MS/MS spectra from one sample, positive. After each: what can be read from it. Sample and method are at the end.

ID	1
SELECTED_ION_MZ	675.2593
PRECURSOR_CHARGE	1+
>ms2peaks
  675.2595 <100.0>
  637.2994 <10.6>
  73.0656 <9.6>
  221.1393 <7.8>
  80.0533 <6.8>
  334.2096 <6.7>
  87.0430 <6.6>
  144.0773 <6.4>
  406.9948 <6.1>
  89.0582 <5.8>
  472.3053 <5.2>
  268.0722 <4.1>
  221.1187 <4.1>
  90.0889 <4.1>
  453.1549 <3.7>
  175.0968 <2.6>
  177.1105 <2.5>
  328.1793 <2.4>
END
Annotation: Ion formula probably C33H50KO8P2+. Another ion of the same compound would help confirm this. tR 7.1 min.

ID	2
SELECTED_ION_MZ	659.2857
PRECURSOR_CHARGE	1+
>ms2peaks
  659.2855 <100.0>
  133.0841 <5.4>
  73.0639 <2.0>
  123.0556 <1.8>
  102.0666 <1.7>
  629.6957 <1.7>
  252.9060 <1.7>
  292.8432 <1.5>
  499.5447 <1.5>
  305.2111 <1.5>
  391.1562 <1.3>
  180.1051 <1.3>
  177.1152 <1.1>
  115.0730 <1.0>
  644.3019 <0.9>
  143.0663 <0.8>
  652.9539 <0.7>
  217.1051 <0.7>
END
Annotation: Ion formula probably C33H50NaO8P2+. Another ion of the same compound would help confirm this. tR 7.1 min.

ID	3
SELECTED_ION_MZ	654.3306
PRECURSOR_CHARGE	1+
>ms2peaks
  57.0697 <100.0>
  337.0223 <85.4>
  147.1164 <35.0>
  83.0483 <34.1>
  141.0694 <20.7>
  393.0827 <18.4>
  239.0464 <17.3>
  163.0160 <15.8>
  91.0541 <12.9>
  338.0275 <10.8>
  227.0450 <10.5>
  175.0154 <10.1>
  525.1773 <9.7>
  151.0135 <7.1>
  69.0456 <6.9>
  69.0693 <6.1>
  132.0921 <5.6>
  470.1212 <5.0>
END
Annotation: Ion C33H54NO8P2+, likely [M+NH4]+ of C33H50O8P2; structure open. (p = 0.73). tR 7.1 min.
Ranked candidates for C33H50O8P2 [M+NH4]+: CC(C)(C)c1ccc(OP2(=O)OCC3(CO2)COP(=O)(Oc2ccc(C(C)(C)C)cc2C(C)(C)C)OC3)c(C(C)(C)C)c1, p=0.41; none of these, p=0.59
Fragment ions: 57.0697 C4H9+; 69.0693 C5H9+; 83.0483 C5H7O+; 91.0541 C7H7+; 141.0694 C11H9+; 147.1164 C11H15+; 163.0160 C5H8O4P+; 175.0154 C6H8O4P+; 239.0464 C11H12O4P+; 337.0223 C11H15O8P2+; 525.1773 C25H35O8P2+ (loss of C8H19N)

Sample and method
Instrument: 6545 Q-TOF LC/MS
Run type: blank
Method: Agilent 6545 Q-TOF LC/MS
Title: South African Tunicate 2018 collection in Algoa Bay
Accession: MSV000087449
